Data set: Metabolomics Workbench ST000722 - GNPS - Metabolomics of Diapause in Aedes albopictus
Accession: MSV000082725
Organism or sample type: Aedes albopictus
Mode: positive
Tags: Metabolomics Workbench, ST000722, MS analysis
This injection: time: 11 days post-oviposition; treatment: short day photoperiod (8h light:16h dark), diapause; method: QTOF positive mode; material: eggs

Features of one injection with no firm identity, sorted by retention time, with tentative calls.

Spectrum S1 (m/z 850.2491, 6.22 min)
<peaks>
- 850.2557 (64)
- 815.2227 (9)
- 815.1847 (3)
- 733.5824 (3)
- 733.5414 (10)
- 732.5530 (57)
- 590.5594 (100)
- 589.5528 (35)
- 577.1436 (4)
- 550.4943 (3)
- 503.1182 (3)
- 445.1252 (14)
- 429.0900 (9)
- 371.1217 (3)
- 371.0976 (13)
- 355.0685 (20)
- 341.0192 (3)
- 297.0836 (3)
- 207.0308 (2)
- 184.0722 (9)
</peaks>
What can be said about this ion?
Likely siloxane background ion. This scan alone may not settle the call. Estimated probability 0.93.

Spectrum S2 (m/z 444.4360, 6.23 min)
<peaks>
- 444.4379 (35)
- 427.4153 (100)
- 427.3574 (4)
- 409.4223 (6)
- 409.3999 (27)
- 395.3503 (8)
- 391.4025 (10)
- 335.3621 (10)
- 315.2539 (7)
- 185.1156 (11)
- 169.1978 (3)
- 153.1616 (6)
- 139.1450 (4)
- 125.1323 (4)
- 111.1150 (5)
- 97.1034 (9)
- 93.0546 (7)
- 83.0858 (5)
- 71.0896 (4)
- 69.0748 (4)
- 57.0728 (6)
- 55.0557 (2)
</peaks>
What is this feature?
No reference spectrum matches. Formula: undetermined. Losses from the precursor: H2O + NH3 to 409.3999. Low-mass fragments fit 93.0546 C3H9O3+, 83.0858 C6H11+.

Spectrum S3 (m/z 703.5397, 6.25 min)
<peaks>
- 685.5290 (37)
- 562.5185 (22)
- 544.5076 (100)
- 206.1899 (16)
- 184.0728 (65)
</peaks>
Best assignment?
Ion formula probably C38H76N2O7P+. Likely class: Organic phosphoric acids and derivatives. Estimated probability 0.84.
Annotated peaks: 685.5290: C38H74N2O6P+ (loss of H2O); 562.5185: C36H68NO3+; 544.5076: C36H66NO2+; 206.1899: C14H24N+; 184.0728: C5H15NO4P+

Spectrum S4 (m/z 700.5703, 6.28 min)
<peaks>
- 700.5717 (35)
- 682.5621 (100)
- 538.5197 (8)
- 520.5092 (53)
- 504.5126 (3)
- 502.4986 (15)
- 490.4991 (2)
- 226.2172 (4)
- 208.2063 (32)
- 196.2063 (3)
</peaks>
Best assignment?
Probably HexCer 34:1;O2, C40H77NO8, as [M+H]+. Estimated probability 0.82.
Annotated peaks: 700.5717: precursor; 682.5621: C40H76NO7+ (loss of H2O); 538.5197: C34H68NO3+; 520.5092: C34H66NO2+; 502.4986: C34H64NO+; 226.2172: C14H28NO+; 208.2063: C14H26N+

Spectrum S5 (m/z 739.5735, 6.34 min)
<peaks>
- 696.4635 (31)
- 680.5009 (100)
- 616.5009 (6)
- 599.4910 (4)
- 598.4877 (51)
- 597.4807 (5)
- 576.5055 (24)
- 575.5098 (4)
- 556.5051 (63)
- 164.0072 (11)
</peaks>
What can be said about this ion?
Ion C40H81N2NaO6P+, likely [M+Na]+ of C40H81N2O6P; structure open. Likely class: Sphingolipids. Estimated probability 0.84.
Annotated peaks: 680.5009: C37H72NNaO6P+ (loss of C3H9N); 616.5009: C33H72NNaO5P+; 164.0072: C2H8NNaO4P+

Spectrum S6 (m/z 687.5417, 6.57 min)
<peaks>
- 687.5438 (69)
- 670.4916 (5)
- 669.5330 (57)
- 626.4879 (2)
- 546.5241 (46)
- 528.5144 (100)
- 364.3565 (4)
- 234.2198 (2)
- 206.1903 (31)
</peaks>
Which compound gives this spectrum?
Probably PE-Cer 36:2;O2, C38H75N2O6P, as [M+H]+. Estimated probability 0.75.
Annotated peaks: 687.5438: precursor; 669.5330: C38H74N2O5P+ (loss of H2O); 546.5241: C36H68NO2+; 528.5144: C36H66NO+; 206.1903: C14H24N+

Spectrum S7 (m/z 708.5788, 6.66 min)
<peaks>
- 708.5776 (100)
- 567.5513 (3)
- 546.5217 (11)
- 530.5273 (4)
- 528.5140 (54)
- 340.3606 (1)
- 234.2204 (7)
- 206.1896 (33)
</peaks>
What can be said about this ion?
Probably HexCer 36:2;O2, C42H79NO8, as [M+H-H2O]+. Estimated probability 0.76.
Annotated peaks: 708.5776: precursor; 567.5513: C40H71O+; 546.5217: C36H68NO2+; 530.5273: C36H68NO+; 528.5140: C36H66NO+; 234.2204: C16H28N+; 206.1896: C14H24N+

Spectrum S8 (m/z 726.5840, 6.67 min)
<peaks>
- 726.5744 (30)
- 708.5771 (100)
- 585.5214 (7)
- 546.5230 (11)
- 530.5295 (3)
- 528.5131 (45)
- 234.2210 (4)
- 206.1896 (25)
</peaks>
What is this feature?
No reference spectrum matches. Ranked ion formulas (unconfirmed): C42H80NO8+, score 0.75; C40H81NNaO8+, score 0.13. Top candidate: [M+H]+ of C42H79NO8. If C42H80NO8+: peaks explained: 708.5771 C42H78NO7+, 585.5214 C39H69O3+, 546.5230 C36H68NO2+, 528.5131 C36H66NO+, 234.2210 C16H28N+, 206.1896 C14H24N+.

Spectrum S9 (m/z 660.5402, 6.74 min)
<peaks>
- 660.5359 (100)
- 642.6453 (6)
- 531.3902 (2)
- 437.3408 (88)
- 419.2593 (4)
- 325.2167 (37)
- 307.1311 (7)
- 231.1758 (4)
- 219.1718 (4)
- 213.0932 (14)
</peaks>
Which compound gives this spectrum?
Ion C44H70NO3+, likely [M+NH4]+ of C44H66O3; structure open. Estimated probability 0.70.
Ranked candidates for C44H66O3 [M+NH4]+: CC(C)(C)CC(C)(C)c1ccc(O)c(Cc2cc(C(C)(C)CC(C)(C)C)cc(Cc3cc(C(C)(C)CC(C)(C)C)ccc3O)c2O)c1 0.20; 2,6-bis[(2-hydroxy-5-octylphenyl)methyl]-4-octylphenol, CCCCCCCCc1ccc(O)c(Cc2cc(CCCCCCCC)cc(Cc3cc(CCCCCCCC)ccc3O)c2O)c1 0.03; CC(C)(C)CC(C)(C)c1ccc(OC(C)(Oc2ccc(C(C)(C)CC(C)(C)C)cc2)Oc2ccc(C(C)(C)CC(C)(C)C)cc2)cc1 0.03; none of these 0.74
Annotated peaks: 660.5359: precursor; 437.3408: C30H45O2+; 419.2593: C28H35O3+; 325.2167: C22H29O2+; 307.1311: C20H19O3+

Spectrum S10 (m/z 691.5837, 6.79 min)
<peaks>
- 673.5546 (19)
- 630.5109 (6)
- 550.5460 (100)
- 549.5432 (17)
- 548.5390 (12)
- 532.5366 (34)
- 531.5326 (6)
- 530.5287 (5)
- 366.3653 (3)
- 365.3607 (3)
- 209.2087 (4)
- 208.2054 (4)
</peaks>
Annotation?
Likely inorganic or metal-containing ion. Estimated probability 0.80.

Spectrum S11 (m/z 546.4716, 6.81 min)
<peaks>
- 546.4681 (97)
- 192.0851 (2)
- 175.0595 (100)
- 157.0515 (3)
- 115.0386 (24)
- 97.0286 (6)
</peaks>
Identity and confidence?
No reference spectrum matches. Formula: undetermined. Low-mass fragments fit 115.0386 C5H7O3+, 97.0286 C5H5O2+.

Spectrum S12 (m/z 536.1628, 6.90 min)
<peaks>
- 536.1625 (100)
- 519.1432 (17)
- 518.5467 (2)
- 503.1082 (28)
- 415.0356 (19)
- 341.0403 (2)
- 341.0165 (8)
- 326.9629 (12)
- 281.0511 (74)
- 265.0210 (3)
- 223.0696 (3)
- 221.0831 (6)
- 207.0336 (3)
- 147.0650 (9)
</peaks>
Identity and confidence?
Likely siloxane background ion. Estimated probability 0.95.

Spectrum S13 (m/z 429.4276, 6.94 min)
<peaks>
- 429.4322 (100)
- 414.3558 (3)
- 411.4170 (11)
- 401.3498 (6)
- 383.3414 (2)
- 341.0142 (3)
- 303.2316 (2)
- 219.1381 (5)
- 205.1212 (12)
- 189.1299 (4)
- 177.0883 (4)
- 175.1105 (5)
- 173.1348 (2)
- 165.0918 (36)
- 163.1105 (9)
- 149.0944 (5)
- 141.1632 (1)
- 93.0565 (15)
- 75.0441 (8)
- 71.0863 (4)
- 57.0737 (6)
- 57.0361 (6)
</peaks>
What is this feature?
Composition C27H57O3+; not identified further. This scan alone may not settle the call.

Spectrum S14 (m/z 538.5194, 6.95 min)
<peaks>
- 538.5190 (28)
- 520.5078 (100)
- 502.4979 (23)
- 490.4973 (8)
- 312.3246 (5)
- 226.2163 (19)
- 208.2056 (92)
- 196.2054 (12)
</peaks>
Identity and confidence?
A weak lead: Cer 34:1;O2, C34H67NO3, [M+H]+. Estimated probability 0.67.
Annotated peaks: 538.5190: precursor; 520.5078: C34H66NO2+ (loss of H2O); 502.4979: C34H64NO+ (loss of 2 H2O); 490.4973: C33H64NO+ (loss of CH4O2); 312.3246: C20H42NO+; 226.2163: C14H28NO+; 208.2056: C14H26N+; 196.2054: C13H26N+

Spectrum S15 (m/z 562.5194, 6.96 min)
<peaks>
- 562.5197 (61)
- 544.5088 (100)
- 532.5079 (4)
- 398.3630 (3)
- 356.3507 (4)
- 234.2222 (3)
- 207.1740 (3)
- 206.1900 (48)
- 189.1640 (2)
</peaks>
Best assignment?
A weak lead: Cer 36:3;O2, C36H67NO3, [M+H]+. Estimated probability 0.56.
Annotated peaks: 562.5197: precursor; 544.5088: C36H66NO2+ (loss of H2O); 532.5079: C35H66NO2+ (loss of CH2O); 356.3507: C22H46NO2+; 206.1900: C14H24N+
